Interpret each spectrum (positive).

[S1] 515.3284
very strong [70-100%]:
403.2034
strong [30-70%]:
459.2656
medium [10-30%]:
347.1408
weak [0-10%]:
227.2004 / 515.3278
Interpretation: Likely formula C31H47O4P ([M+H]+, ion C31H48O4P+). Eluted at 33.0 min.
Peaks:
m/z 347.1408 C19H24O4P+
m/z 403.2034 C23H32O4P+
m/z 459.2656 C27H40O4P+
m/z 515.3278 C31H48O4P+ precursor

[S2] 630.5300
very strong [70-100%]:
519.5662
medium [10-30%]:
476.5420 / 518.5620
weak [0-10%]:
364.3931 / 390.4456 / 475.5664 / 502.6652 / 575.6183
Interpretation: Likely inorganic or metal-containing ion. Eluted at 33.0 min.

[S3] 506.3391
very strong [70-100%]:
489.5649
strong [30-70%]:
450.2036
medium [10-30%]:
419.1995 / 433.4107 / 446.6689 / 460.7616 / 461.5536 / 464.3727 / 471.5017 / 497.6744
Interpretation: Best ion formula, uncertain: C29H49NO4P+. This ion alone may not settle the call. Eluted at 33.0 min.

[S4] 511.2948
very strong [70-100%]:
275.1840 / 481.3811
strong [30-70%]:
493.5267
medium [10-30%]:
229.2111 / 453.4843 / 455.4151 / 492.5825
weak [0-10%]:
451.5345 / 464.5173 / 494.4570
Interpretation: Best ion formula, uncertain: C29H45NaO4P+. This ion alone may not settle the call. Eluted at 33.1 min.

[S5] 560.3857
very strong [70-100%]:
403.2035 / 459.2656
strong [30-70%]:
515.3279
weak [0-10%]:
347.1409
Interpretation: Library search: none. Tentative formulas, best first: C33H55NO4P+, score 0.53. The first would be C33H54NO4P as [M+H]+. If C33H55NO4P+: main product ions: 515.3279 C31H48O4P+, 459.2656 C27H40O4P+, 403.2035 C23H32O4P+, 347.1409 C19H24O4P+. Losses from the precursor: C2H7N to 515.3279. Eluted at 33.1 min.

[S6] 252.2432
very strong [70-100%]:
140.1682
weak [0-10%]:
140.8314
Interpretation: The ion is C15H30N3+. This scan alone may not settle the call. Much of the strong signal is not assigned to this ion. Eluted at 33.1 min.

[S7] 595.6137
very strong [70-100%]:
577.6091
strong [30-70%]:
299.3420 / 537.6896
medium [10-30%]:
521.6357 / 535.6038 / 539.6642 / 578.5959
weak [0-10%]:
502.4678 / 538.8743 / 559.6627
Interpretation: Best ion formula, uncertain: C38H79N2O2+. Eluted at 33.1 min.

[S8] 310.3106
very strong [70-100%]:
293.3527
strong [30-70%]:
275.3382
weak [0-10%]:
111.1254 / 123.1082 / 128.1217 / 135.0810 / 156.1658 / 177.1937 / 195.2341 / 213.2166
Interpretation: Best ion formula, uncertain: C20H40NO+. This scan alone may not settle the call. Much of the strong signal is not assigned to this ion. Eluted at 33.2 min.

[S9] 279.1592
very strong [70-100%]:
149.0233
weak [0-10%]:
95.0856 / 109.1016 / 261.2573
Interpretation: Tentatively Dibutyl phthalate, CCCCOC(=O)c1ccccc1C(=O)OCCCC or a related isomer (C16H22O4, [M+H]+). Eluted at 33.2 min.
Peaks:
m/z 149.0233 C8H5O3+
Possible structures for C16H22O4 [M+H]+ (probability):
Dibutyl phthalate, CCCCOC(=O)c1ccccc1C(=O)OCCCC 52%
Diisobutyl phthalate, CC(C)COC(=O)c1ccccc1C(=O)OCC(C)C 7%
MEHP, CCCCC(CC)COC(=O)c1ccccc1C(=O)O 5%
none of these 36%

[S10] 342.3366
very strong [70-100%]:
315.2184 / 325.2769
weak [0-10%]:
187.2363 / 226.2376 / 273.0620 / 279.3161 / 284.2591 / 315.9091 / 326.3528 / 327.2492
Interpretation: Best ion formula, uncertain: C21H44NO2+. Much of the strong signal is not assigned to this ion. Eluted at 33.3 min.

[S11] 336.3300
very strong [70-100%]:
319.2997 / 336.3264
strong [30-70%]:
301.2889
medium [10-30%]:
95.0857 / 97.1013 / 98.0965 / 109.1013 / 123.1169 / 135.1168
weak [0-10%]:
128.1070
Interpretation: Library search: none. No confident formula. Low-mass fragments fit 135.1168 C10H15+, 123.1169 C9H15+, 109.1013 C8H13+, 98.0965 C6H12N+, 97.1013 C7H13+, 95.0857 C7H11+. Eluted at 33.3 min.

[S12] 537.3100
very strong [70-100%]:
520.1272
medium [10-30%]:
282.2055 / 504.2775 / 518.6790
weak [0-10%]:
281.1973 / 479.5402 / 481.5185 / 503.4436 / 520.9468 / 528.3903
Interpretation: Best ion formula, uncertain: C31H47NaO4P+. This ion alone may not settle the call. Eluted at 33.3 min.

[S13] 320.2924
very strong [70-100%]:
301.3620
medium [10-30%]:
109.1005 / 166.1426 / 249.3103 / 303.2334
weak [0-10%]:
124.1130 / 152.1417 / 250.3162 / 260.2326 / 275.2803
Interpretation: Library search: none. No confident formula. Low-mass fragments fit 109.1005 C8H13+. Eluted at 33.3 min.

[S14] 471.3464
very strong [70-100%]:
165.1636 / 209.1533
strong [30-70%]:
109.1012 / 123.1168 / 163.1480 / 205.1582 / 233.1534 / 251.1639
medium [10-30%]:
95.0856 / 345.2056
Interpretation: Likely formula C30H46O4 ([M+H]+, ion C30H47O4+). Eluted at 33.4 min.
Peaks:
m/z 95.0856 C7H11+
m/z 109.1012 C8H13+
m/z 123.1168 C9H15+
m/z 163.1480 C12H19+
m/z 165.1636 C12H21+
m/z 205.1582 C14H21O+
m/z 209.1533 C13H21O2+
m/z 233.1534 C15H21O2+
m/z 251.1639 C15H23O3+
m/z 345.2056 C21H29O4+

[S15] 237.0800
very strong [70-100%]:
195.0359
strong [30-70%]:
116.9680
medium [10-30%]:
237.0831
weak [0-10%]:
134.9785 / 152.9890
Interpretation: Best ion formula, uncertain: C10H13N4OS+. This scan alone may not settle the call. Much of the strong signal is not assigned to this ion. Eluted at 33.4 min.

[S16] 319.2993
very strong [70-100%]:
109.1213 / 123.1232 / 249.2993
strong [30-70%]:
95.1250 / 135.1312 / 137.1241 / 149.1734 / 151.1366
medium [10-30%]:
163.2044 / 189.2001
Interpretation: The ion is C22H39O+. This scan alone may not settle the call. Much of the strong signal is not assigned to this ion. Eluted at 33.5 min.

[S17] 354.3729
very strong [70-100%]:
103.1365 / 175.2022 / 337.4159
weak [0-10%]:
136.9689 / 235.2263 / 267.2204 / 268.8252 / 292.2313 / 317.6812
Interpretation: Best ion formula, uncertain: C23H48NO+. This scan alone may not settle the call. Much of the strong signal is not assigned to this ion. Eluted at 33.5 min.

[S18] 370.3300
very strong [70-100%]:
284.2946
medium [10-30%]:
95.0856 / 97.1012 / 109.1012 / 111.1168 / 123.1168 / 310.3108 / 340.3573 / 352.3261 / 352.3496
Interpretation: Likely formula C22H43NO3 ([M+H]+, ion C22H44NO3+). Eluted at 33.6 min.
Peaks:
m/z 95.0856 C7H11+
m/z 97.1012 C7H13+
m/z 109.1012 C8H13+
m/z 111.1168 C8H15+
m/z 123.1168 C9H15+
m/z 284.2946 C18H38NO+
m/z 310.3108 C20H40NO+

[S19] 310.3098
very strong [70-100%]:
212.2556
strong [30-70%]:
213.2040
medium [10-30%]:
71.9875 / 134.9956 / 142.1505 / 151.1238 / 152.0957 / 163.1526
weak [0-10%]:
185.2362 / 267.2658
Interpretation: Best ion formula, uncertain: C20H40NO+. Much of the strong signal is not assigned to this ion. Eluted at 33.7 min.

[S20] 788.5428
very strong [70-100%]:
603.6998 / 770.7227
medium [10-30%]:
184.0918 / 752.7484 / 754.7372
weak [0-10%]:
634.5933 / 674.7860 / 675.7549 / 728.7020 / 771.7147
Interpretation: Best ion formula, uncertain: C42H79NO10P+. Much of the strong signal is not assigned to this ion. Eluted at 33.7 min.

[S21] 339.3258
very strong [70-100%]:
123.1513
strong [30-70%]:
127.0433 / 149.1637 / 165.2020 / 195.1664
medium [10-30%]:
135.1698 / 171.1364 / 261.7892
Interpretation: Best ion formula, uncertain: C22H43O2+. Much of the strong signal is not assigned to this ion. Eluted at 33.8 min.

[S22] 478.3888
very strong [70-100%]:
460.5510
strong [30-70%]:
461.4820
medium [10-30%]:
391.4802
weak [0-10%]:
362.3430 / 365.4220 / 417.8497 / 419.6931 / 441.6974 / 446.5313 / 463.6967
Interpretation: Best ion formula, uncertain: C29H52NO4+. This scan alone may not settle the call. Much of the strong signal is not assigned to this ion. Eluted at 33.9 min.

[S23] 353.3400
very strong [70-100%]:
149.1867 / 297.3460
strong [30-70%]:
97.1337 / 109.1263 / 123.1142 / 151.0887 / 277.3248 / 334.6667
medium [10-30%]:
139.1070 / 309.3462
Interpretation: The ion is C23H45O2+. This scan alone may not settle the call. Much of the strong signal is not assigned to this ion. Eluted at 33.9 min.

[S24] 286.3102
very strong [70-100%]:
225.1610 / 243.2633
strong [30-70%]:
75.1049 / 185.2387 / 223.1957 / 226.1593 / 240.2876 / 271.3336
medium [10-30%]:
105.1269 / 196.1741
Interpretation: Best ion formula, uncertain: C18H40NO+. Much of the strong signal is not assigned to this ion. Eluted at 34.0 min.

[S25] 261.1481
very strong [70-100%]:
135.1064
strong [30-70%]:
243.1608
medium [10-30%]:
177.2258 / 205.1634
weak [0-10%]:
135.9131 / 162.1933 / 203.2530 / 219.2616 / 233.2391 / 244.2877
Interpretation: The ion is C16H21O3+. This scan alone may not settle the call. Much of the strong signal is not assigned to this ion. Eluted at 34.0 min.

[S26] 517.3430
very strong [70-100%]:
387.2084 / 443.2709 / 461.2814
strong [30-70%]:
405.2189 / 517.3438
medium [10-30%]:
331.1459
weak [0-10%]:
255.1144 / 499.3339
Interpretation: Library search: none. Tentative formulas, best first: C31H50O4P+, score 0.45; C33H45N2O3+, score 0.21. Losses from the precursor: C4H8 to 461.2814. Eluted at 34.0 min.

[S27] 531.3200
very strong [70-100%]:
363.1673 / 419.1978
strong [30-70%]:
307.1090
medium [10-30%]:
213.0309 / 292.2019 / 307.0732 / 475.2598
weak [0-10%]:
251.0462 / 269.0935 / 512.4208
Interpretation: Best ion formula, uncertain: C31H48O5P+. Eluted at 34.0 min.
Peaks:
m/z 213.0309 C9H10O4P+
m/z 251.0462 C12H12O4P+
m/z 269.0935 C13H18O4P+
m/z 307.0732 C15H16O5P+
m/z 307.1090 C16H20O4P+
m/z 419.1978 C23H32O5P+
m/z 475.2598 C27H40O5P+

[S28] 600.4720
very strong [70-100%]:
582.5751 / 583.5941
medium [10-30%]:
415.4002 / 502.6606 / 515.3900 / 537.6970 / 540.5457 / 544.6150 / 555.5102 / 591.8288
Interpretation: Best ion formula, uncertain: C34H67NO5P+. This scan alone may not settle the call. Much of the strong signal is not assigned to this ion. Eluted at 34.1 min.

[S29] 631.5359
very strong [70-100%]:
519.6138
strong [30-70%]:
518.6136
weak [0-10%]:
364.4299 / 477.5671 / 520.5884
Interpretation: Likely inorganic or metal-containing ion. This scan alone may not settle the call. Eluted at 34.1 min.

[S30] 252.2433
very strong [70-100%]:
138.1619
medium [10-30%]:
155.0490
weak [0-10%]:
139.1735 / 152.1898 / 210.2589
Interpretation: The ion is C15H30N3+. This scan alone may not settle the call. Much of the strong signal is not assigned to this ion. Eluted at 34.1 min.

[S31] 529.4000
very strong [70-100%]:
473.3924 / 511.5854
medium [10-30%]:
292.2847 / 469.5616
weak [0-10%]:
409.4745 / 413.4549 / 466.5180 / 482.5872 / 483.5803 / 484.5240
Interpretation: Best ion formula, uncertain: C32H53N2O4+. This ion alone may not settle the call. Much of the strong signal is not assigned to this ion. Eluted at 34.1 min.

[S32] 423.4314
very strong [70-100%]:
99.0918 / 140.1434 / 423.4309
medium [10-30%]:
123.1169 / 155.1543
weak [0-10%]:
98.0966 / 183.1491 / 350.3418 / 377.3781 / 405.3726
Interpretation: Tentatively N-(2,2,6,6-tetramethylpiperidin-4-yl)octadecanamide, CCCCCCCCCCCCCCCCCC(=O)NC1CC(C)(C)NC(C)(C)C1 or a related isomer (C27H54N2O, [M+H]+). Eluted at 34.2 min.
Peaks:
m/z 98.0966 C6H12N+
m/z 99.0918 C5H11N2+
m/z 123.1169 C9H15+
m/z 140.1434 C9H18N+
m/z 155.1543 C9H19N2+
m/z 183.1491 C10H19N2O+
m/z 350.3418 C23H44NO+
m/z 377.3781 C26H49O+
m/z 423.4309 C27H55N2O+ precursor
Possible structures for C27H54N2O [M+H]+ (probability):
N-(2,2,6,6-tetramethylpiperidin-4-yl)octadecanamide, CCCCCCCCCCCCCCCCCC(=O)NC1CC(C)(C)NC(C)(C)C1 65%
none of these 35%

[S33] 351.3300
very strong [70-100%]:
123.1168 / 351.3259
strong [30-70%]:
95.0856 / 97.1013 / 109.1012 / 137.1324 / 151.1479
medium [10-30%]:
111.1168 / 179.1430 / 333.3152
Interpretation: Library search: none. No confident formula. Low-mass fragments fit 151.1479 C11H19+, 137.1324 C10H17+, 123.1168 C9H15+, 111.1168 C8H15+, 109.1012 C8H13+, 97.1013 C7H13+, 95.0856 C7H11+. Eluted at 34.4 min.

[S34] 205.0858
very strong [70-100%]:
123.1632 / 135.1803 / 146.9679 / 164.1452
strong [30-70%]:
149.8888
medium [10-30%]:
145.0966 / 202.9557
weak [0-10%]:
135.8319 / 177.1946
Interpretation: Best ion formula, uncertain: C12H13O3+. This scan alone may not settle the call. Much of the strong signal is not assigned to this ion. Eluted at 34.5 min.

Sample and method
Source: Homo sapiens
Instrument: LTQ Orbitrap Velos
Material: primary human airway epithelial cells
Treatment: mock infection
Time: 12 h
Method: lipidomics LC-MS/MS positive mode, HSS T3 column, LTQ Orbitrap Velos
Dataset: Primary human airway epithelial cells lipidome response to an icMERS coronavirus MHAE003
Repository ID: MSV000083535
